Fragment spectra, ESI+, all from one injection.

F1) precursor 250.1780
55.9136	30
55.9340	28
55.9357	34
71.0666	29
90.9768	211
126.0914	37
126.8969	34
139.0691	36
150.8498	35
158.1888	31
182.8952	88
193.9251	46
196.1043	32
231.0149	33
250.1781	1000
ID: The ion is C13H25NNaO2+. Another ion of the same compound would help confirm this. RT 6.9 min.

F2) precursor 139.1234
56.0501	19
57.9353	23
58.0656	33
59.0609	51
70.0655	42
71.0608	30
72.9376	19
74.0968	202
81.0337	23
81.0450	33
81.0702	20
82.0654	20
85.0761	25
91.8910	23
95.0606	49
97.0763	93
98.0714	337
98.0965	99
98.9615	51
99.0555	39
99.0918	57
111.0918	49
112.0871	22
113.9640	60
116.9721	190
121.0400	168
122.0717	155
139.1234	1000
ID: The ion is C8H15N2+. This scan alone may not settle the call. RT 6.9 min.

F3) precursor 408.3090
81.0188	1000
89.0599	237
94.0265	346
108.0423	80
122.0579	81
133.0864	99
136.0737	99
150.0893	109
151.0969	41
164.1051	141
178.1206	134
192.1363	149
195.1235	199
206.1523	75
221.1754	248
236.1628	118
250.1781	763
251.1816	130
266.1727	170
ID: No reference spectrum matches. No confident formula. Small ions: 133.0864 C6H13O3+, 89.0599 C4H9O2+. Possible markers: 89.0599 (polyethylene glycol unit). RT 6.9 min.

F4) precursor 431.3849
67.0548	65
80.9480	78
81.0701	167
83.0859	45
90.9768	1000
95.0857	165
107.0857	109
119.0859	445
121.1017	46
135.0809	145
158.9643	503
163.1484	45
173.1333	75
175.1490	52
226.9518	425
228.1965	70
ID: Best ion formula, uncertain: C24H51N2O4+. Another ion of the same compound would help confirm this. Much of the strong signal is not assigned to this ion. RT 6.9 min.

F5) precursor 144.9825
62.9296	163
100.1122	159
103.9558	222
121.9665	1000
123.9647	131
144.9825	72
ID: Likely inorganic or metal-containing ion. (p = 0.80). RT 6.9 min.

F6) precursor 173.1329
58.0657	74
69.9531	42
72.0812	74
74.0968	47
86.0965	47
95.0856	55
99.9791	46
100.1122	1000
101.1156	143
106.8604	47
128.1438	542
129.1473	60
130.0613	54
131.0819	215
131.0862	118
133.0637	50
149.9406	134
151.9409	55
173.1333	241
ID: The ion is C13H17+. Another ion of the same compound would help confirm this. Much of the strong signal is not assigned to this ion. RT 6.9 min.

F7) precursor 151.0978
57.9468	70
58.0357	56
58.0657	54 C3H8N+ (loss of C4H3N3)
59.0609	70 C2H7N2+ (loss of C5H4N2)
60.0778	49
69.0452	124 C3H5N2+ (loss of C4H6N2)
70.0656	147 C4H8N+ (loss of C3H3N3)
74.1048	69
82.0653	73 C5H8N+ (loss of C2H3N3)
82.9452	72
83.0606	173 C4H7N2+ (loss of C3H4N2)
89.0599	517
93.0452	91 C5H5N2+ (loss of C2H6N2)
93.1143	69
95.0605	65 C5H7N2+ (loss of C2H4N2)
105.0701	70
109.0764	294 C6H9N2+ (loss of CH2N2)
110.0715	692 C5H8N3+ (loss of C2H3N)
111.0793	929
112.0833	62
112.0873	279 C5H10N3+ (loss of C2HN)
122.0717	123 C6H8N3+ (loss of CH3N)
124.0760	111
124.0873	225 C6H10N3+ (loss of HCN)
128.0196	152
134.0718	221 C7H8N3+ (loss of NH3)
151.0982	1000 C7H11N4+ (precursor)
ID: Best ion formula, uncertain: C7H11N4+. (p = 0.56). RT 6.9 min.

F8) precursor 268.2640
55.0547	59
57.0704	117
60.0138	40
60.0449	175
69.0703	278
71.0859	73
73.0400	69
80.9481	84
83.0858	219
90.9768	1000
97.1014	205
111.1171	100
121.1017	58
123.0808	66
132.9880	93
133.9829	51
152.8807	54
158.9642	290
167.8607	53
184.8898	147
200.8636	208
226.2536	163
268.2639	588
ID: Best ion formula, uncertain: C17H34NO+. RT 6.9 min.

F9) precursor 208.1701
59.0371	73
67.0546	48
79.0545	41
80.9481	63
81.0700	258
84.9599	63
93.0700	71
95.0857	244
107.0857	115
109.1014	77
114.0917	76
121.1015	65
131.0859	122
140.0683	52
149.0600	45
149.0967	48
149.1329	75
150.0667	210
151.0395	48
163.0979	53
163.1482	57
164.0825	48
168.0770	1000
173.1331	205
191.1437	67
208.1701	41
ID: Best ion formula, uncertain: C13H22NO+. Much of the strong signal is not assigned to this ion. RT 7.0 min.

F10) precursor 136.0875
55.0297	135 C2H3N2+ (loss of C5H7N)
61.8911	43
68.0499	287 C4H6N+ (loss of C3H4N2)
69.0451	109 C3H5N2+ (loss of C4H5N)
70.0654	44 C4H8N+ (loss of C3H2N2)
82.0654	40 C5H8N+ (loss of C2H2N2)
83.0606	122 C4H7N2+ (loss of C3H3N)
91.0544	65
93.0447	65 C5H5N2+ (loss of C2H5N)
93.0700	77
94.0529	43
95.0605	522 C5H7N2+ (loss of C2H3N)
96.0558	624 C4H6N3+ (loss of C3H4)
96.0683	194
97.0762	49 C5H9N2+ (loss of C2HN)
107.0856	61
109.0763	402 C6H9N2+ (loss of HCN)
110.0716	150 C5H8N3+ (loss of C2H2)
111.0555	115
116.8841	42
119.0611	51 C7H7N2+ (loss of NH3)
136.0874	1000 C7H10N3+ (precursor)
ID: Best ion formula, uncertain: C7H10N3+. (p = 0.82). RT 7.0 min.

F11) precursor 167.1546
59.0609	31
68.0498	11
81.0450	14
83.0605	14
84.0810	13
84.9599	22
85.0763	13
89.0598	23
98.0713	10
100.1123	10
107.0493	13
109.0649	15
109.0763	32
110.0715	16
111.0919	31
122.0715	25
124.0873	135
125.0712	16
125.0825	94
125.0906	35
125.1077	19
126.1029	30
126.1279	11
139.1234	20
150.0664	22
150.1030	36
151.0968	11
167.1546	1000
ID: Best ion formula, uncertain: C10H19N2+. May be an in-source fragment. RT 7.0 min.

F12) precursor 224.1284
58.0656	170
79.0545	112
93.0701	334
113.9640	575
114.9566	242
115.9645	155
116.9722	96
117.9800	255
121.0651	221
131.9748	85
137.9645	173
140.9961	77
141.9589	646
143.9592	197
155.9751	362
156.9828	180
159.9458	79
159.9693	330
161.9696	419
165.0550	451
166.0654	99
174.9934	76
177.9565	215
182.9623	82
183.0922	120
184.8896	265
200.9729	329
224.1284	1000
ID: The ion is C12H18NO3+. This scan alone may not settle the call. Much of the strong signal is not assigned to this ion. RT 7.0 min.

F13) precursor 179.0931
58.0657	65 C3H8N+
73.0289	78
81.0451	58 C4H5N2+ (loss of C4H6N2O)
93.0701	68
95.0605	280 C5H7N2+ (loss of C3H4N2O)
96.0555	57 C4H6N3+ (loss of C4H5NO)
97.0762	75 C5H9N2+ (loss of C3H2N2O)
110.0716	105 C5H8N3+ (loss of C3H3NO)
111.0921	78 C6H11N2+ (loss of C2N2O)
111.9685	198
116.9723	98
119.0497	108
120.0563	69 C6H6N3+ (loss of C2H5NO)
121.0651	79
122.0718	112 C6H8N3+ (loss of C2H3NO)
134.0719	65 C7H8N3+ (loss of CH3NO)
135.1173	96
136.0876	174 C7H10N3+ (loss of HNCO)
137.0826	1000 C6H9N4+ (loss of C2H2O)
138.0863	78
138.0986	54
138.1028	204
139.0983	228
139.9888	83
155.9751	70
161.0827	110 C8H9N4+ (loss of H2O)
163.0979	61
179.0931	234 C8H11N4O+ (precursor)
ID: C8H11N4O+; most likely C8H10N4O as [M+H]+. No structure assigned. (p = 0.84). RT 7.0 min.

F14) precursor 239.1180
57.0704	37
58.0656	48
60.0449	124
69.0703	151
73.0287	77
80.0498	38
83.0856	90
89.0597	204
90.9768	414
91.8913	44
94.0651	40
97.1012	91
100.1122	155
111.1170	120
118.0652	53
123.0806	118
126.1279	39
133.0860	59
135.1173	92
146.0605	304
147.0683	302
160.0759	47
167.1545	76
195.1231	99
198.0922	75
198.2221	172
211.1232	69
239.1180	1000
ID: Best ion formula, uncertain: C15H15N2O+. The call may need more than this one scan. RT 7.1 min.

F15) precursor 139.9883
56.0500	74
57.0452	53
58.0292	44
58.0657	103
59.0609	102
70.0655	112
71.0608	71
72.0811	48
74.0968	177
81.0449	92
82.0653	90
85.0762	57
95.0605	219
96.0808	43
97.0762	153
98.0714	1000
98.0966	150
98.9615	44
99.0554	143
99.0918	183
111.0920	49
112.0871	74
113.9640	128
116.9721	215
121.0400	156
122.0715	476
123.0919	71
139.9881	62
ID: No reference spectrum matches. No confident formula. RT 7.1 min.

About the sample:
Instrument: Q Exactive
Study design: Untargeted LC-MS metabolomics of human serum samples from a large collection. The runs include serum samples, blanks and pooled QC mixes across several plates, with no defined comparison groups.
Run details: run type: blank
Dataset: U19 T1000 Serum Untargeted Metabolomics
